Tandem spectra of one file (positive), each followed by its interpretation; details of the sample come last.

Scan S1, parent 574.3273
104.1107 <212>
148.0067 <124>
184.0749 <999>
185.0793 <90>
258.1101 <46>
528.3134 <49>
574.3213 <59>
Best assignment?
Tentative composition C26H54ClNO8P+. A better scan would help confirm this. Eluted at 325 s.
Chance of each structure for C26H54ClNO8P [M]+: CCCCCCCCC(O)C(Cl)CCCCCCCC(=O)OC(CO)CO[P+]([O-])(O)OCC[N+](C)(C)C: 0.12; other: 0.88

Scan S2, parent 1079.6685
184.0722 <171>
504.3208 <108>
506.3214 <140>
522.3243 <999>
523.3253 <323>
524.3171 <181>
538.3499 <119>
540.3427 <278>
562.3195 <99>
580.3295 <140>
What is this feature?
Tentative composition C58H99N2O12S2+. This ion alone may not settle the call. Much of the strong signal is not assigned to this ion. Eluted at 303 s.

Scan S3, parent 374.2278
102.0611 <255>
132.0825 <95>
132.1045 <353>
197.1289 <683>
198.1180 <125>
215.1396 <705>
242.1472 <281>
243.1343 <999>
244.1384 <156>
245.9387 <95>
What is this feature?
Tentative composition C17H32N3O6+. Eluted at 180 s.
Chance of each structure for C17H31N3O6 [M+H]+: CC(C)CC(NC(=O)C(CC(C)C)NC(=O)CCC(N)C(=O)O)C(=O)O: 0.34; other: 0.66
Fragment ions: 243.1343 = C11H19N2O4+; 242.1472 = C11H20N3O3+; 215.1396 = C10H19N2O3+; 197.1289 = C10H17N2O2+

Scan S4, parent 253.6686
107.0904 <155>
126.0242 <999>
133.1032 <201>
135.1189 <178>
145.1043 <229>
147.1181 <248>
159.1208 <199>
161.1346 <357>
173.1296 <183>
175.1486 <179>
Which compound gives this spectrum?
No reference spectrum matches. No formula scored well. Eluted at 315 s.

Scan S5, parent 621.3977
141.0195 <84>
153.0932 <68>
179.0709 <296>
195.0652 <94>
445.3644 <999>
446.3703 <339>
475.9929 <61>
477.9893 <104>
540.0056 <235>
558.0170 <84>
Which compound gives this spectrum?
Tentative composition C35H57O9+. Eluted at 462 s.
Fragment ions: 445.3644 = C29H49O3+; 195.0652 = C10H11O4+; 179.0709 = C10H11O3+; 141.0195 = C6H5O4+

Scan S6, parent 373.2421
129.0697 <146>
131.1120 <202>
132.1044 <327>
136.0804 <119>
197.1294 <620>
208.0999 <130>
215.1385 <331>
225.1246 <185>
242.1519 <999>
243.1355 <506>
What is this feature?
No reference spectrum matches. No formula scored well. Small ions: 129.0697 C10H9+. Eluted at 177 s.

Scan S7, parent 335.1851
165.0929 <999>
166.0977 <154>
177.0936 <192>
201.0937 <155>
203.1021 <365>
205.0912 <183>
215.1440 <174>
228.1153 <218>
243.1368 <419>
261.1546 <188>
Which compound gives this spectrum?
Tentative composition C19H27O5+. Much of the strong signal is not assigned to this ion. Eluted at 321 s.

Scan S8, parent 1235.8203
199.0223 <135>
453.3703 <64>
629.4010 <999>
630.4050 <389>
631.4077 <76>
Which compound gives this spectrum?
Composition C70H116NaO16+; not identified further. This ion alone may not settle the call. Much of the strong signal is not assigned to this ion. Eluted at 485 s.

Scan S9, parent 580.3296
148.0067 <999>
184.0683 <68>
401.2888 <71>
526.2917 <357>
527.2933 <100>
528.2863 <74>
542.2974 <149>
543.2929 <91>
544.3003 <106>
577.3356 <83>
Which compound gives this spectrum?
Tentative composition C29H51NNaO7S+. Eluted at 262 s.
Fragment ions: 148.0067 = C4H6NO3S+

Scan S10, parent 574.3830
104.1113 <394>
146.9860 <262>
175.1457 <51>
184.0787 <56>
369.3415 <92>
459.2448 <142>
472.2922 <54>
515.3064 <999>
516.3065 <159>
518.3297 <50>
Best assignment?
Likely formula C28H58NO7P ([M+Na]+, ion C28H58NNaO7P+). Class: Glycerophospholipids. Eluted at 418 s.
Fragment ions: 516.3065 = C24H48NNaO7P+ (C4H10 lost); 515.3064 = C25H49NaO7P+ (C3H9N lost); 459.2448 = C21H41NaO7P+

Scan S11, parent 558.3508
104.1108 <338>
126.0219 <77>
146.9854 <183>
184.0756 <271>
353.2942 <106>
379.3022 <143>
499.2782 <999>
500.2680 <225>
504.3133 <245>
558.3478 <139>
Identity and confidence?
Probably LPC 19:1, C27H54NO7P, as [M+Na]+. A better scan would help confirm this. Eluted at 377 s.
Fragment ions: 558.3478 = precursor; 499.2782 = C24H45NaO7P+ (C3H9N lost); 184.0756 = C12H10NO+; 146.9854 = C4H4O4P+

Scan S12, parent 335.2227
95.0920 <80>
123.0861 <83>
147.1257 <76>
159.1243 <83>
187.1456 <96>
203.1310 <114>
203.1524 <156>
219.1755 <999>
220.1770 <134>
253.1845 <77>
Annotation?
Tentative composition C20H31O4+. A better scan would help confirm this. Eluted at 261 s.
Fragment ions: 219.1755 = C15H23O+

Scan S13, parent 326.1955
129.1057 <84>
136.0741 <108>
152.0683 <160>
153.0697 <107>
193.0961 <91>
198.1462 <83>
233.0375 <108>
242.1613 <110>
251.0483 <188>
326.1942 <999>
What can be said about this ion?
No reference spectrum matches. No formula scored well. Eluted at 208 s.

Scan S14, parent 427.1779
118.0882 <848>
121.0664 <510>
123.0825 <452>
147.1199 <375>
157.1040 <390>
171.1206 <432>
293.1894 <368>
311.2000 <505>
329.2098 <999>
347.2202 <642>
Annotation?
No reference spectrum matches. No formula scored well. Neutral losses: SO3 to 347.2202. Eluted at 252 s.

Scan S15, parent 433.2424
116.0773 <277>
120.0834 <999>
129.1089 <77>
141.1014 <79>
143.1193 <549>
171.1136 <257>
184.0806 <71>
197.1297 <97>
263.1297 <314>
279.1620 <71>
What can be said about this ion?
Composition C22H33N4O5+; not identified further. A better scan would help confirm this. Much of the strong signal is not assigned to this ion. Eluted at 185 s.

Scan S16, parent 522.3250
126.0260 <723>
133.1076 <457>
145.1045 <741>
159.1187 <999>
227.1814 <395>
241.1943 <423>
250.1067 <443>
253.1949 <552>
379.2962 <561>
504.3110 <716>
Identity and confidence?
Tentative composition C29H48NO5S+. Eluted at 268 s.
Fragment ions: 504.3110 = C29H46NO4S+ (H2O lost); 379.2962 = C27H39O+; 253.1949 = C19H25+; 250.1067 = C13H16NO4+; 241.1943 = C18H25+; 227.1814 = C14H27S+; 159.1187 = C9H19S+; 145.1045 = C8H17S+

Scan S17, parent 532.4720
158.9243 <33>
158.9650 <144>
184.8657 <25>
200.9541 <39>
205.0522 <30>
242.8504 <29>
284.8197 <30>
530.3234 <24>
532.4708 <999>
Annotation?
Composition C32H63NNaO3+; not identified further. This ion alone may not settle the call. Eluted at 533 s.

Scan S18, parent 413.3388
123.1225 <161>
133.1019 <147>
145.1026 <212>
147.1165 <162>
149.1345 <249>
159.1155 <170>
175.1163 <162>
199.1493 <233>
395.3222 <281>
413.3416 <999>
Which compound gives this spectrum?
Tentative composition C28H45O2+. Eluted at 468 s.

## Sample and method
Source given for the study: animalia
MS platform: maXis
Preparation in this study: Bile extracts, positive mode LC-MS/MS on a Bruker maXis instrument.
Method: positive mode LC-MS/MS, maXis
Material: bile
Data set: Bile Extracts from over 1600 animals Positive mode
Tags: Bile Acids, Animals, Bile Salts
